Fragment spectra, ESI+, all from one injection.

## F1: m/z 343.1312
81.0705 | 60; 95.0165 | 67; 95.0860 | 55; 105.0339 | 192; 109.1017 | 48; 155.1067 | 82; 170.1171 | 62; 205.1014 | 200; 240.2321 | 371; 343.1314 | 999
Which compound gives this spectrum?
By mass alone: 155.1067 C9H15O2+, 109.1017 C8H13+, 95.0860 C7H11+, 81.0705 C6H9+. No formula scored well. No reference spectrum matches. RT 9.7 min.

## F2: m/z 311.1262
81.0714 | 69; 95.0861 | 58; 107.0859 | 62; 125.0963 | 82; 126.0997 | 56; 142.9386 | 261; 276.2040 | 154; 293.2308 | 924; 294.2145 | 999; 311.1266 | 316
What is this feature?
By mass alone: 125.0963 C8H13O+, 107.0859 C8H11+, 95.0861 C7H11+. No formula scored well. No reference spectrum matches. RT 9.7 min.

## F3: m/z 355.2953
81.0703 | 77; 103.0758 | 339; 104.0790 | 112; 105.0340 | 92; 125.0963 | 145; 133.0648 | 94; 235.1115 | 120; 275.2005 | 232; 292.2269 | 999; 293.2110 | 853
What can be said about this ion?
By mass alone: 125.0963 C8H13O+, 103.0758 C5H11O2+, 81.0703 C6H9+. Ranked ion formulas (unconfirmed): C20H39N2O3+ (69% of fragment height). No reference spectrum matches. RT 9.7 min.

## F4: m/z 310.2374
99.0808 | 69 C6H11O+; 107.0858 | 74 C8H11+; 125.0962 | 120 C8H13O+; 131.0856 | 171 C10H11+; 170.1175 | 76 C9H16NO2+; 203.1065 | 147; 247.2055 | 83 C17H27O+ (CH5NO2 lost); 275.2005 | 167 C18H27O2+ (H2O + NH3 lost); 292.2269 | 926 C18H30NO2+ (H2O lost); 293.2108 | 999
What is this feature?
Best ion formula, uncertain: C18H32NO3+. This ion alone may not settle the call. Estimated probability 0.83. RT 9.8 min.

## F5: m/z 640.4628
89.0602 | 725 C4H9O2+; 93.0704 | 160 C7H9+; 107.0859 | 286 C8H11+; 121.1015 | 229 C9H13+; 133.0860 | 590 C6H13O3+; 135.1169 | 999 C10H15+; 177.1122 | 152 C8H17O4+; 191.1794 | 211 C14H23+; 239.1488 | 220 C10H23O6+; 283.1752 | 218 C12H27O7+
Which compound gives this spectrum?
Best ion formula, uncertain: C32H66NO11+. The call may need more than this one scan. Estimated probability 0.79. RT 9.8 min.

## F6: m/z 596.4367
89.0603 | 757 C4H9O2+; 107.0859 | 313 C8H11+; 121.1015 | 267 C9H13+; 133.0861 | 628 C6H13O3+; 135.1170 | 999 C10H15+; 191.1794 | 219 C14H23+; 195.1227 | 162 C8H19O5+; 239.1490 | 250 C10H23O6+; 283.1750 | 227 C12H27O7+; 327.2009 | 186
What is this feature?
Best ion formula, uncertain: C30H62NO10+. Estimated probability 0.52. RT 9.8 min.

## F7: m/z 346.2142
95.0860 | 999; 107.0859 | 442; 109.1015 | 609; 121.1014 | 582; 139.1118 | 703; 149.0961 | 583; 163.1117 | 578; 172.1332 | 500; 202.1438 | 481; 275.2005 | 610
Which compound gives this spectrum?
By mass alone: 172.1332 C9H18NO2+, 163.1117 C11H15O+, 149.0961 C10H13O+, 139.1118 C9H15O+, 121.1014 C9H13+, 109.1015 C8H13+, 107.0859 C8H11+, 95.0860 C7H11+. No formula scored well. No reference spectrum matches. RT 9.8 min.

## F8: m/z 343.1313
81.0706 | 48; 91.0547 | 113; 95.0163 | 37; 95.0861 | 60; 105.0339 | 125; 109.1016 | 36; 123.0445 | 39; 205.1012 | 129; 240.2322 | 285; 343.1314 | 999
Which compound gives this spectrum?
By mass alone: 123.0445 C7H7O2+, 109.1016 C8H13+, 95.0861 C7H11+, 91.0547 C7H7+, 81.0706 C6H9+. Commonly read as 91.0547 (benzyl or tropylium), though other structures fit. No formula scored well. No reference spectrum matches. RT 9.8 min.

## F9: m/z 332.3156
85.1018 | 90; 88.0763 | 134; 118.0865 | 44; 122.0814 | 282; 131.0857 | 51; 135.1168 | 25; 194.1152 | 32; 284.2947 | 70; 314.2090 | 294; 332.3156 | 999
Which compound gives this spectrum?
By mass alone: 131.0857 C10H11+, 122.0814 C4H12NO3+, 118.0865 C5H12NO2+, 88.0763 C4H10NO+, 85.1018 C6H13+. No formula scored well. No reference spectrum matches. RT 9.8 min.

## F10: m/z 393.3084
126.0528 | 367 C4H9NNaO2+; 142.9387 | 25; 185.1532 | 22 C11H21O2+; 268.2635 | 248 C17H34NO+; 290.2455 | 376 C17H33NNaO+; 311.1264 | 80; 313.2355 | 22; 335.3034 | 480 C19H40N2NaO+ (C2H2O2 lost); 376.2598 | 19; 393.3095 | 999 C21H42N2NaO3+ (precursor)
What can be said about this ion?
Likely Myristamidopropyl betaine, CCCCCCCCCCCCCC(=O)NCCC[N+](C)(C)CC(=O)[O-] or a close isomer (C21H42N2O3, [M+Na]+). Class: Carboxylic acids and derivatives. Estimated probability 0.72. RT 9.8 min.
Candidates for C21H42N2O3 [M+Na]+, with the chance of each: Myristamidopropyl betaine, CCCCCCCCCCCCCC(=O)NCCC[N+](C)(C)CC(=O)[O-], p=0.72; not listed, p=0.28

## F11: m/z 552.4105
89.0602 | 778 C4H9O2+; 107.0858 | 322 C8H11+; 121.1013 | 243 C9H13+; 133.0860 | 538 C6H13O3+; 135.1169 | 999 C10H15+; 191.1795 | 233 C14H23+; 195.1225 | 261 C8H19O5+; 239.1486 | 277 C10H23O6+; 283.1751 | 209 C12H27O7+; 327.2011 | 165 C14H31O8+
Identity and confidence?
Best ion formula, uncertain: C28H58NO9+. Estimated probability 0.64. RT 9.8 min.

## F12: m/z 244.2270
81.0705 | 136 C6H9+; 83.0860 | 135 C6H11+; 85.1018 | 219 C6H13+; 95.0860 | 375 C7H11+; 109.1014 | 241 C8H13+; 123.1170 | 75 C9H15+; 183.1741 | 112 C12H23O+ (C2H7NO lost); 226.2162 | 293 C14H28NO+ (H2O lost); 227.2005 | 999 C14H27O2+ (NH3 lost); 244.2273 | 926 C14H30NO2+ (precursor)
Identity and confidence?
[M+H]+ of C14H29NO2; a weak lead is N-lauroylethanolamine, CCCCCCCCCCCC(=O)NCCO or something close to it. Class: Organonitrogen compounds. Estimated probability 0.51. RT 9.9 min.
Candidates for C14H29NO2 [M+H]+, with the chance of each: N-lauroylethanolamine, CCCCCCCCCCCC(=O)NCCO, p=0.51; N-(3-hydroxypropyl)undecanamide, CCCCCCCCCCC(=O)NCCCO, p=0.11; 2-aminoethyl dodecanoate, CCCCCCCCCCCC(=O)OCCN, p=0.05; not listed, p=0.33

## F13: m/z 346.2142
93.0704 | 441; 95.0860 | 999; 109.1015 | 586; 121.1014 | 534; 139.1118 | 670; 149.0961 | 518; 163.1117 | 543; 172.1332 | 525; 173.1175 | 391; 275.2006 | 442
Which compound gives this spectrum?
By mass alone: 173.1175 C9H17O3+, 172.1332 C9H18NO2+, 163.1117 C11H15O+, 149.0961 C10H13O+, 139.1118 C9H15O+, 121.1014 C9H13+, 109.1015 C8H13+, 95.0860 C7H11+, 93.0704 C7H9+. Ranked ion formulas (unconfirmed): C17H33NO4P+ (87% of fragment height). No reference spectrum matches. RT 9.9 min.

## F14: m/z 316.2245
85.1017 | 58 C6H13+; 88.0762 | 354 C4H10NO+; 106.0866 | 702 C4H12NO2+; 316.2249 | 999 C18H31NNaO2+ (precursor)
Annotation?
A weak lead: FA 18:3;O amide, C18H31NO2, [M+Na]+. This ion alone may not settle the call. Estimated probability 0.70. RT 9.9 min.

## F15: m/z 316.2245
85.1018 | 25 C6H13+; 88.0762 | 223 C4H10NO+; 102.0917 | 41 C5H12NO+; 106.0866 | 318 C4H12NO2+; 272.2944 | 13; 298.3102 | 100; 316.2249 | 999 C18H31NNaO2+ (precursor)
Identity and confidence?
A weak lead: FA 18:3;O amide, C18H31NO2, [M+Na]+. This ion alone may not settle the call. Estimated probability 0.78. RT 10.0 min.

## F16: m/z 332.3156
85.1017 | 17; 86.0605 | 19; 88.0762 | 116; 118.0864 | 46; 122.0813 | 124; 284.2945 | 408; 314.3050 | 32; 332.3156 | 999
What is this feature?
Ion C19H42NO3+, likely [M+H]+ of C19H41NO3; structure open. RT 10.0 min.

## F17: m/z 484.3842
83.0862 | 102 C6H11+; 85.1018 | 402 C6H13+; 89.0603 | 999 C4H9O2+; 117.0913 | 56 C6H13O2+; 133.0860 | 681 C6H13O3+; 177.1122 | 176 C8H17O4+; 229.2162 | 54 C14H29O2+; 273.2424 | 53; 327.2014 | 141 C14H31O8+; 467.3580 | 216 C24H51O8+ (NH3 lost)
Which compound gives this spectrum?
[M+NH4]+ of C24H50O8; a weak lead is CCCCCCCCCCOCCOCCOCCOCCOCCOCCOCCO or something close to it. Class: Organooxygen compounds. Estimated probability 0.66. RT 10.1 min.
Candidates for C24H50O8 [M+NH4]+, with the chance of each: CCCCCCCCCCOCCOCCOCCOCCOCCOCCOCCO, p=0.66; not listed, p=0.34

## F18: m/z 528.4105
83.0862 | 88 C6H11+; 85.1018 | 389 C6H13+; 89.0603 | 999 C4H9O2+; 117.0913 | 72 C6H13O2+; 133.0861 | 685 C6H13O3+; 177.1122 | 195 C8H17O4+; 229.2164 | 45 C14H29O2+; 273.2431 | 49 C16H33O3+; 371.2273 | 71 C16H35O9+; 511.3840 | 162 C26H55O9+ (NH3 lost)
Annotation?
[M+NH4]+ of C26H54O9; a weak lead is CCCCCCCCCCOCCOCCOCCOCCOCCOCCOCCOCCO or something close to it. Estimated probability 0.70. RT 10.1 min.
Candidates for C26H54O9 [M+NH4]+, with the chance of each: CCCCCCCCCCOCCOCCOCCOCCOCCOCCOCCOCCO, p=0.70; not listed, p=0.30

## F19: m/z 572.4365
83.0862 | 84 C6H11+; 85.1018 | 373 C6H13+; 87.0447 | 62 C4H7O2+; 89.0603 | 999 C4H9O2+; 117.0912 | 79 C6H13O2+; 133.0861 | 670 C6H13O3+; 177.1123 | 191 C8H17O4+; 229.2161 | 52 C14H29O2+; 273.2420 | 52; 555.4100 | 84 C28H59O10+ (NH3 lost)
Which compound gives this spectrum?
[M+NH4]+ of C28H58O10; a weak lead is CCCCCCCCCCOCCOCCOCCOCCOCCOCCOCCOCCOCCO or something close to it. Class: Organooxygen compounds. Estimated probability 0.56. RT 10.1 min.
Candidates for C28H58O10 [M+NH4]+, with the chance of each: CCCCCCCCCCOCCOCCOCCOCCOCCOCCOCCOCCOCCO, p=0.56; CC(C)CCCCCCCOCCOCCOCCOCCOCCOCCOCCOCCOCCO, p=0.03; not listed, p=0.41

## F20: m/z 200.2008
83.0862 | 8 C6H11+; 88.0762 | 168 C4H10NO+; 100.0762 | 7 C5H10NO+; 102.0918 | 104 C5H12NO+ (C7H14 lost); 116.1073 | 31 C6H14NO+ (C6H12 lost); 130.1228 | 11 C7H16NO+ (C5H10 lost); 200.2009 | 999 C12H26NO+ (precursor)
Identity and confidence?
Likely Dodecanamide, CCCCCCCCCCCC(N)=O or a close isomer (C12H25NO, [M+H]+). Estimated probability 0.82. RT 10.1 min.
Candidates for C12H25NO [M+H]+, with the chance of each: Dodecanamide, CCCCCCCCCCCC(N)=O, p=0.82; not listed, p=0.18

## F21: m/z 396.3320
83.0862 | 71 C6H11+; 85.1018 | 349 C6H13+; 89.0603 | 999 C4H9O2+; 133.0861 | 640 C6H13O3+; 151.0966 | 46 C6H15O4+; 177.1122 | 112 C8H17O4+; 229.2162 | 44; 239.1489 | 332 C10H23O6+; 355.1522 | 159; 379.3056 | 371 C20H43O6+ (NH3 lost)
Identity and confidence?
[M+NH4]+ of C20H42O6; a weak lead is 2-[2-[2-[2-(2-decoxyethoxy)ethoxy]ethoxy]ethoxy]ethanol, CCCCCCCCCCOCCOCCOCCOCCOCCO or something close to it. Estimated probability 0.51. RT 10.2 min.
Candidates for C20H42O6 [M+NH4]+, with the chance of each: 2-[2-[2-[2-(2-decoxyethoxy)ethoxy]ethoxy]ethoxy]ethanol, CCCCCCCCCCOCCOCCOCCOCCOCCO, p=0.51; CCCCC(C)CCCCOCCOCCOCCOCCOCCO, p=0.06; CCCCCCC(C)CCOCCOCCOCCOCCOCCO, p=0.05; CC(C)CCCCCCCOCCOCCOCCOCCOCCO, p=0.04; CCCCCC(C)CCCOCCOCCOCCOCCOCCO, p=0.04; not listed, p=0.30

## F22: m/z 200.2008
83.0861 | 8 C6H11+; 88.0762 | 167 C4H10NO+; 100.0761 | 8 C5H10NO+; 102.0917 | 104 C5H12NO+ (C7H14 lost); 116.1072 | 32 C6H14NO+ (C6H12 lost); 130.1228 | 11 C7H16NO+ (C5H10 lost); 200.2008 | 999 C12H26NO+ (precursor)
Annotation?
Likely Dodecanamide, CCCCCCCCCCCC(N)=O or a close isomer (C12H25NO, [M+H]+). Estimated probability 0.82. RT 10.2 min.
Candidates for C12H25NO [M+H]+, with the chance of each: Dodecanamide, CCCCCCCCCCCC(N)=O, p=0.82; not listed, p=0.18

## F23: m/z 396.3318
85.1018 | 257 C6H13+; 89.0603 | 999 C4H9O2+; 133.0860 | 578 C6H13O3+; 151.0964 | 42 C6H15O4+; 177.1122 | 102 C8H17O4+; 229.2165 | 52; 239.1488 | 277 C10H23O6+; 355.1526 | 51; 379.3055 | 300 C20H43O6+ (NH3 lost)
Which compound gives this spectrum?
[M+NH4]+ of C20H42O6; a weak lead is 2-[2-[2-[2-(2-decoxyethoxy)ethoxy]ethoxy]ethoxy]ethanol, CCCCCCCCCCOCCOCCOCCOCCOCCO or something close to it. Estimated probability 0.51. RT 10.3 min.
Candidates for C20H42O6 [M+NH4]+, with the chance of each: 2-[2-[2-[2-(2-decoxyethoxy)ethoxy]ethoxy]ethoxy]ethanol, CCCCCCCCCCOCCOCCOCCOCCOCCO, p=0.51; CCCCC(C)CCCCOCCOCCOCCOCCOCCO, p=0.06; CCCCCCC(C)CCOCCOCCOCCOCCOCCO, p=0.05; CC(C)CCCCCCCOCCOCCOCCOCCOCCO, p=0.04; CCCCCC(C)CCCOCCOCCOCCOCCOCCO, p=0.04; not listed, p=0.30

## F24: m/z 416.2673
85.1017 | 152 C6H13+; 89.0602 | 999 C4H9O2+; 107.0706 | 52 C4H11O3+; 133.0859 | 360 C6H13O3+; 151.0964 | 922 C6H15O4+; 257.2472 | 42 C16H33O2+; 319.2839 | 837
Annotation?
Likely 2-[2-(2-dodecoxyethoxy)ethoxy]ethyl hydrogen sulfate, CCCCCCCCCCCCOCCOCCOCCOS(=O)(=O)O or a close isomer (C18H38O7S, [M+NH4]+). Estimated probability 0.70. RT 10.3 min.
Candidates for C18H38O7S [M+NH4]+, with the chance of each: 2-[2-(2-dodecoxyethoxy)ethoxy]ethyl hydrogen sulfate, CCCCCCCCCCCCOCCOCCOCCOS(=O)(=O)O, p=0.70; not listed, p=0.30

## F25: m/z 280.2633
81.0705 | 999 C6H9+; 83.0861 | 474 C6H11+; 95.0860 | 976 C7H11+; 97.1016 | 360 C7H13+; 109.1015 | 684 C8H13+; 123.1170 | 351 C9H15+; 133.1013 | 401 C10H13+; 245.2263 | 679 C18H29+ (H2O + NH3 lost); 263.2368 | 642 C18H31O+ (NH3 lost); 280.2629 | 413 C18H34NO+ (precursor)
Annotation?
Probably FA 18:2 amide, C18H33NO, as [M+H]+. Estimated probability 0.79. RT 10.3 min.

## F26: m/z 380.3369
85.1017 | 153 C6H13+; 89.0602 | 999; 107.0707 | 52 C4H11O3+; 133.0860 | 419; 151.0965 | 64 C6H15O4+; 177.1122 | 89; 195.1227 | 347 C8H19O5+; 257.2474 | 40; 339.1575 | 42; 363.3102 | 406 C20H43O5+ (NH3 lost)
Best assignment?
Likely 3,6,9,12-Tetraoxatetracosan-1-ol, CCCCCCCCCCCCOCCOCCOCCOCCO or a close isomer (C20H42O5, [M+NH4]+). Class: Organooxygen compounds. Estimated probability 0.83. RT 10.3 min.
Candidates for C20H42O5 [M+NH4]+, with the chance of each: 3,6,9,12-Tetraoxatetracosan-1-ol, CCCCCCCCCCCCOCCOCCOCCOCCO, p=0.83; 2-[2-[2-[2-(3-methylundecoxy)ethoxy]ethoxy]ethoxy]ethanol, CCCCCCCCC(C)CCOCCOCCOCCOCCO, p=0.06; not listed, p=0.11

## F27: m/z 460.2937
85.1017 | 136 C6H13+; 89.0602 | 925 C4H9O2+; 107.0706 | 51 C4H11O3+; 133.0859 | 425 C6H13O3+; 151.0964 | 63 C6H15O4+; 177.1121 | 112 C8H17O4+; 195.1226 | 402 C8H19O5+; 257.2473 | 54 C16H33O2+; 363.3102 | 999 C20H43O5+ (H3NO3S lost)
Identity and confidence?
Likely CCCCCCCCCCCCOCCOCCOCCOCCOS(=O)(=O)O or a close isomer (C20H42O8S, [M+NH4]+). Estimated probability 0.75. RT 10.3 min.
Candidates for C20H42O8S [M+NH4]+, with the chance of each: CCCCCCCCCCCCOCCOCCOCCOCCOS(=O)(=O)O, p=0.75; not listed, p=0.25

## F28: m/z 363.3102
85.1018 | 293 C6H13+; 89.0603 | 999; 105.0009 | 578; 107.0707 | 52 C4H11O3+; 133.0860 | 356; 151.0966 | 54 C6H15O4+; 177.0217 | 82; 177.1120 | 59; 195.1227 | 193 C8H19O5+; 363.3106 | 58 C20H43O5+ (precursor)
Best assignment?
[M+H]+ of C20H42O5; a weak lead is 3,6,9,12-Tetraoxatetracosan-1-ol, CCCCCCCCCCCCOCCOCCOCCOCCO or something close to it. Class: Organooxygen compounds. Estimated probability 0.56. RT 10.4 min.
Candidates for C20H42O5 [M+H]+, with the chance of each: 3,6,9,12-Tetraoxatetracosan-1-ol, CCCCCCCCCCCCOCCOCCOCCOCCO, p=0.29; 2-[2-[2-[2-(3-methylundecoxy)ethoxy]ethoxy]ethoxy]ethanol, CCCCCCCCC(C)CCOCCOCCOCCOCCO, p=0.03; not listed, p=0.68

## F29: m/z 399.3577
83.0861 | 201 C6H11+; 98.9846 | 155; 101.0965 | 212 C6H13O+; 125.0000 | 52; 143.0104 | 142; 199.0730 | 800; 296.2947 | 999 C19H38NO+; 299.1616 | 296
What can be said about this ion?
Likely pendecamaine, CCCCCCCCCCCCCCCC(=O)NCCC[N+](C)(C)CC(=O)[O-] or a close isomer (C23H46N2O3, [M+H]+). Estimated probability 0.81. RT 10.4 min.
Candidates for C23H46N2O3 [M+H]+, with the chance of each: pendecamaine, CCCCCCCCCCCCCCCC(=O)NCCC[N+](C)(C)CC(=O)[O-], p=0.81; not listed, p=0.19

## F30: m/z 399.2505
83.0861 | 162 C6H11+; 98.9846 | 126 H4O4P+; 101.0965 | 166 C6H13O+ (*CCOCCCC); 125.0000 | 43 C2H6O4P+; 143.0104 | 116 C2H8O5P+; 199.0730 | 655 C6H16O5P+; 296.2948 | 999; 299.1617 | 241 C12H28O6P+ (*OP(=O)(OCCOCCCC)OCCOCCCC)
What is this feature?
C18H39O7P, seen as [M+H]+; assigned to Tri(butoxyethyl)phosphate, CCCCOCCOP(=O)(OCCOCCCC)OCCOCCCC. Class: Organic phosphoric acids and derivatives. Estimated probability 0.91. RT 10.4 min.
Candidates for C18H39O7P [M+H]+, with the chance of each: Tri(butoxyethyl)phosphate, CCCCOCCOP(=O)(OCCOCCCC)OCCOCCCC, p=0.91; not listed, p=0.09

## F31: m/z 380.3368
85.1018 | 316 C6H13+; 89.0603 | 999; 97.1017 | 61 C7H13+; 133.0860 | 476; 142.9386 | 59; 151.0965 | 62 C6H15O4+; 177.1122 | 110; 195.1228 | 599 C8H19O5+; 339.1576 | 108; 363.3104 | 582 C20H43O5+ (NH3 lost)
Best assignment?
Likely 3,6,9,12-Tetraoxatetracosan-1-ol, CCCCCCCCCCCCOCCOCCOCCOCCO or a close isomer (C20H42O5, [M+NH4]+). Estimated probability 0.82. RT 10.5 min.
Candidates for C20H42O5 [M+NH4]+, with the chance of each: 3,6,9,12-Tetraoxatetracosan-1-ol, CCCCCCCCCCCCOCCOCCOCCOCCO, p=0.82; 2-[2-[2-[2-(3-methylundecoxy)ethoxy]ethoxy]ethoxy]ethanol, CCCCCCCCC(C)CCOCCOCCOCCOCCO, p=0.06; not listed, p=0.12

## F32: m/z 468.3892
85.1018 | 186 C6H13+; 89.0603 | 999; 133.0860 | 537; 177.1122 | 150; 257.2475 | 73 C16H33O2+; 283.1751 | 142 C12H27O7+; 451.3629 | 192 C24H51O7+ (NH3 lost)
What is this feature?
Ion C24H54NO7+, likely [M+NH4]+ of C24H50O7; structure open. Class: Organooxygen compounds. Estimated probability 0.82. RT 10.5 min.
Candidates for C24H50O7 [M+NH4]+, with the chance of each: Hexaethylene glycol monododecyl ether, CCCCCCCCCCCCOCCOCCOCCOCCOCCOCCO, p=0.38; CCCCCCCCCCC(C)OCCOCCOCCOCCOCCOCCO (in silico), p=0.05; not listed, p=0.57

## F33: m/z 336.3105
85.1017 | 466 C6H13+; 89.0602 | 729; 107.0706 | 43 C4H11O3+; 133.0860 | 259; 151.0965 | 999 C6H15O4+; 319.2841 | 301 C18H39O4+ (NH3 lost)
Which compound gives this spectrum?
Likely Triethylene Glycol Monododecyl Ether, CCCCCCCCCCCCOCCOCCOCCO or a close isomer (C18H38O4, [M+NH4]+). Class: Organooxygen compounds. Estimated probability 0.72. RT 10.6 min.
Candidates for C18H38O4 [M+NH4]+, with the chance of each: Triethylene Glycol Monododecyl Ether, CCCCCCCCCCCCOCCOCCOCCO, p=0.72; 2-[2-[2-(10-methylundecoxy)ethoxy]ethoxy]ethanol, CC(C)CCCCCCCCCOCCOCCOCCO, p=0.06; 2-[2-[2-(3-methylundecoxy)ethoxy]ethoxy]ethanol, CCCCCCCCC(C)CCOCCOCCOCCO, p=0.05; 2-[2-[2-(9-methylundecoxy)ethoxy]ethoxy]ethanol, CCC(C)CCCCCCCCOCCOCCOCCO, p=0.04; 2-[2-[2-(5-methylundecoxy)ethoxy]ethoxy]ethanol, CCCCCCC(C)CCCCOCCOCCOCCO, p=0.03; not listed, p=0.10

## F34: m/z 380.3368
85.1017 | 366 C6H13+; 89.0602 | 999; 97.1016 | 47 C7H13+; 107.0706 | 56 C4H11O3+; 111.1172 | 42 C8H15+; 133.0860 | 570; 151.0965 | 88 C6H15O4+; 177.1121 | 134; 195.1227 | 794 C8H19O5+; 363.3103 | 686 C20H43O5+ (NH3 lost)
Annotation?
Likely 3,6,9,12-Tetraoxatetracosan-1-ol, CCCCCCCCCCCCOCCOCCOCCOCCO or a close isomer (C20H42O5, [M+NH4]+). Estimated probability 0.83. RT 10.6 min.
Candidates for C20H42O5 [M+NH4]+, with the chance of each: 3,6,9,12-Tetraoxatetracosan-1-ol, CCCCCCCCCCCCOCCOCCOCCOCCO, p=0.83; 2-[2-[2-[2-(3-methylundecoxy)ethoxy]ethoxy]ethoxy]ethanol, CCCCCCCCC(C)CCOCCOCCOCCOCCO, p=0.06; not listed, p=0.11

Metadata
Source given for the study: environmental samples
MS platform: Q Exactive
Preparation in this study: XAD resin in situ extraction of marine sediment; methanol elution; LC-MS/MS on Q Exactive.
Run details: extract: XAD resin in situ extraction; material: marine sediment
Project: LC-MS/MS of XAD in situ extraction of marine sediment
